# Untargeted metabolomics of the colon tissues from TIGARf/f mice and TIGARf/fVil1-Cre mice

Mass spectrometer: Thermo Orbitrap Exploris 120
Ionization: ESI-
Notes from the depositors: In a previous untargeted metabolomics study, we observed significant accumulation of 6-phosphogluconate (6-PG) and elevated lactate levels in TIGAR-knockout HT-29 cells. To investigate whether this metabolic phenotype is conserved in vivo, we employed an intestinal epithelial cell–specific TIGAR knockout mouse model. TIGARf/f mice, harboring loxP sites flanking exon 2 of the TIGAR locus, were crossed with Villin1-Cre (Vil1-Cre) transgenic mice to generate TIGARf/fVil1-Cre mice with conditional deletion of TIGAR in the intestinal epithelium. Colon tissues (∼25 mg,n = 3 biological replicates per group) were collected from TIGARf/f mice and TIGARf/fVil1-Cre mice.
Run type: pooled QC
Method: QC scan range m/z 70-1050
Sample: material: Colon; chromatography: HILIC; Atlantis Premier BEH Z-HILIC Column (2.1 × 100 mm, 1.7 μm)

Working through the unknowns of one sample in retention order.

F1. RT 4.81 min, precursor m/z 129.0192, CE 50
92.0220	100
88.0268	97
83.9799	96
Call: Ion formula probably C5H5O4-. Some main peaks are unassigned, so the spectrum may be mixed.

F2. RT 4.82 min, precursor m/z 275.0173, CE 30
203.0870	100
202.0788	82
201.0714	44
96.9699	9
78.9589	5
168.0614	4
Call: Ion formula C6H12O10P-; adduct and structure open. Some main peaks are unassigned, so the spectrum may be mixed.

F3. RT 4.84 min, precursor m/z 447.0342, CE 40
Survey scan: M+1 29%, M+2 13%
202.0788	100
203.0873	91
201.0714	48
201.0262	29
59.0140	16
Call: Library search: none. No confident formula. Low-mass fragments fit 59.0140 C2H3O2-.

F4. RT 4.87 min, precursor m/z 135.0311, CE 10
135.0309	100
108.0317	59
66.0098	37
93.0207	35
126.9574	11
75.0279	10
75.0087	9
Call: Ion formula C5H3N4O-; adduct and structure open. The spectrum may be mixed.

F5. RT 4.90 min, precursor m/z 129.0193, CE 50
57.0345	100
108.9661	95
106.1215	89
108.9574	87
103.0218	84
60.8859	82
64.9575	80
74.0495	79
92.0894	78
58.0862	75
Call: Ion formula C5H5O4-; adduct and structure open. Some main peaks are unassigned, so the spectrum may be mixed.

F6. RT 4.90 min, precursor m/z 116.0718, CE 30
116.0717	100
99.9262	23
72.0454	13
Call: Ion formula probably C5H10NO2-. A better scan would help confirm this. The spectrum may be mixed.

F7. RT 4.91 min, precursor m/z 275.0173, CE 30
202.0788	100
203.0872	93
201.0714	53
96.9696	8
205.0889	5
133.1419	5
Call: Ion formula C6H12O10P-; adduct and structure open. Some main peaks are unassigned, so the spectrum may be mixed.

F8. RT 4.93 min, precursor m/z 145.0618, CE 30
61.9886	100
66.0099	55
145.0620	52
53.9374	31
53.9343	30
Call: Ion formula C5H9N2O3-; adduct and structure open. The spectrum may be mixed.

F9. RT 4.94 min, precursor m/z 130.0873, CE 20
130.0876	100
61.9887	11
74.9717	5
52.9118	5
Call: Ion formula C6H12NO2-; adduct and structure open.

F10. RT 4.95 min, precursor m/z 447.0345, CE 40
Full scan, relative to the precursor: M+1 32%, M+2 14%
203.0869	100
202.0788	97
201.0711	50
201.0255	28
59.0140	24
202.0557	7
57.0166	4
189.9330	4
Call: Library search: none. Candidate ion formulas, none certain: C17H12N4O9P- (score 0.29, explains 91%). Low-mass fragments fit 59.0140 C2H3O2-.

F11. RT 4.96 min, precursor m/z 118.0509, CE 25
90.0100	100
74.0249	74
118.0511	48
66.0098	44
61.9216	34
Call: Ion formula C4H8NO3-; adduct and structure open. The spectrum may be mixed.

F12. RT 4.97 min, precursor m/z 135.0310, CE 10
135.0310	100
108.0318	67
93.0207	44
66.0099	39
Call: Ion formula C5H3N4O-; adduct and structure open. The spectrum may be mixed.

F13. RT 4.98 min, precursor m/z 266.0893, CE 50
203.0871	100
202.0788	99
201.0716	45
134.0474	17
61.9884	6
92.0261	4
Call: Ion formula probably C10H12N5O4-. Some main peaks are unassigned, so the spectrum may be mixed.

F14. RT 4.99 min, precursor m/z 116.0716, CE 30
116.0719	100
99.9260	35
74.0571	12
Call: Ion formula probably C5H10NO2-. A better scan would help confirm this.

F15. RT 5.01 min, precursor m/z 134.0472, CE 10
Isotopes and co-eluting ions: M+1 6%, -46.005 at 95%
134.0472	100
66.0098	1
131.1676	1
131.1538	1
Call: Ion formula C5H4N5-; adduct and structure open.

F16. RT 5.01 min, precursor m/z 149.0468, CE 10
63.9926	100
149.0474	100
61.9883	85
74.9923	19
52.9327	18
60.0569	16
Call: Ion formula probably C6H5N4O-. Some main peaks are unassigned, so the spectrum may be mixed. The spectrum may be mixed.

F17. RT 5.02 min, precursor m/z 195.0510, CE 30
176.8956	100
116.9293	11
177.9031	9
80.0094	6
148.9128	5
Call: Ion formula probably C6H11O7-. The spectrum may be mixed.

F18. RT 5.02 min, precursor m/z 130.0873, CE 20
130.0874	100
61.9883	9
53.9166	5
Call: Ion formula C6H12NO2-; adduct and structure open. A better scan would help confirm this.

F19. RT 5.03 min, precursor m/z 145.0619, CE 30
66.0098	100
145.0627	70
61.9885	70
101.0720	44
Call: Ion formula C5H9N2O3-; adduct and structure open. The spectrum may be mixed.
Peak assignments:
101.0720: C4H9N2O- (CO2 lost)
145.0627: precursor

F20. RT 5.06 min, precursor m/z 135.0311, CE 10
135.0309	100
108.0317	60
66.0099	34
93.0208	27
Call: Ion formula C5H3N4O-; adduct and structure open. The spectrum may be mixed.

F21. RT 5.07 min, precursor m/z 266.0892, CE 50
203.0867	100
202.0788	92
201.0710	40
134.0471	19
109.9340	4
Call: Ion formula probably C10H12N5O4-. Some main peaks are unassigned, so the spectrum may be mixed.

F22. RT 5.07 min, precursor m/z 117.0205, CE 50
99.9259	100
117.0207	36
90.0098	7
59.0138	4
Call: Reads as inorganic or metal-containing ion. The spectrum may be mixed.

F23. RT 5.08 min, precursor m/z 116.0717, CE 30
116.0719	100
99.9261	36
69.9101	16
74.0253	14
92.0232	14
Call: C5H10NO2-; most likely C5H11NO2 as [M-H]-. No structure assigned.

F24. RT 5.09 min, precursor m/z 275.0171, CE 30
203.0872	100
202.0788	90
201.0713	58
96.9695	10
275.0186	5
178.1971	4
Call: Ion formula C6H12O10P-; adduct and structure open. Some main peaks are unassigned, so the spectrum may be mixed.

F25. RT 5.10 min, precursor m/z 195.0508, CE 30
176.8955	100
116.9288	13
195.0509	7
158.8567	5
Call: Ion formula probably C6H11O7-. The spectrum may be mixed.

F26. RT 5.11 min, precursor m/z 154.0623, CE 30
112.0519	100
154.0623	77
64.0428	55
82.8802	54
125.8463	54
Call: Ion formula probably C6H8N3O2-.

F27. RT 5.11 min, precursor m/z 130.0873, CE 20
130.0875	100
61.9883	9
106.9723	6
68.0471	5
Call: Ion formula C6H12NO2-; adduct and structure open.

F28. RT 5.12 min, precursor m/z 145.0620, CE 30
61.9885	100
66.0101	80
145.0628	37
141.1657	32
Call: Ion formula C5H9N2O3-; adduct and structure open. The spectrum may be mixed.

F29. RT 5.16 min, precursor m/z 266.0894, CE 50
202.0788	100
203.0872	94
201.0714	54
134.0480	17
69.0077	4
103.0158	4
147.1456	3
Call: Ion formula probably C10H12N5O4-. Some main peaks are unassigned, so the spectrum may be mixed.

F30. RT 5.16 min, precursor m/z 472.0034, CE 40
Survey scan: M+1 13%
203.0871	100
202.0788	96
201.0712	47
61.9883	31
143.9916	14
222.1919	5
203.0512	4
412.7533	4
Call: Likely copper adduct ion: CuC14H16N3O10Na-.
